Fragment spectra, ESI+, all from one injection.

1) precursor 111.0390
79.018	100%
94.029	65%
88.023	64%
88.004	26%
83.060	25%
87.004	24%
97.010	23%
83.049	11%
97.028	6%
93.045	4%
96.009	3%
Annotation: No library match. No confident formula. Elutes at 85 s.

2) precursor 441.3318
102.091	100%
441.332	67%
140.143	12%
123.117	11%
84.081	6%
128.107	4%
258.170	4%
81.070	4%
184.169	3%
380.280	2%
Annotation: C24H45N2O5+; most likely C24H44N2O5 as [M+H]+. No structure assigned. Likely class: Piperidines. Estimated probability 0.90. Elutes at 89 s.
Possible structures for C24H44N2O5 [M+H]+ (probability): CC1(C)CC(OC(=O)CCC(=O)OC2CC(C)(C)N(CCO)C(C)(C)C2)CC(C)(C)N1 (in silico) (16%); not listed (84%)
Annotated peaks: 84.081: C5H10N+; 102.091: C5H12NO+; 123.117: C9H15+; 128.107: C7H14NO+; 140.143: C9H18N+; 441.332: C24H45N2O5+ (precursor)

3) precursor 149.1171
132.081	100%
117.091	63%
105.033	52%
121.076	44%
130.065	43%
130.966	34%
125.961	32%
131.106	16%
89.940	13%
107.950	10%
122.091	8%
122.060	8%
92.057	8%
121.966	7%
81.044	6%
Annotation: Ion formula probably C7H17O3+. This scan alone may not settle the call. Elutes at 91 s.

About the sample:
Species: Homo sapiens
Instrument: Q Exactive
Study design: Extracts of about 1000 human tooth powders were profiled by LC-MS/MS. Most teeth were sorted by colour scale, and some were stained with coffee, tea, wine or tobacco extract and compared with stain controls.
Extract: methanol-water (1:1)
Clinical group: no disease reported
Material: tooth powder
Method: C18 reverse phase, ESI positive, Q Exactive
Title: phase2 1000 teeth
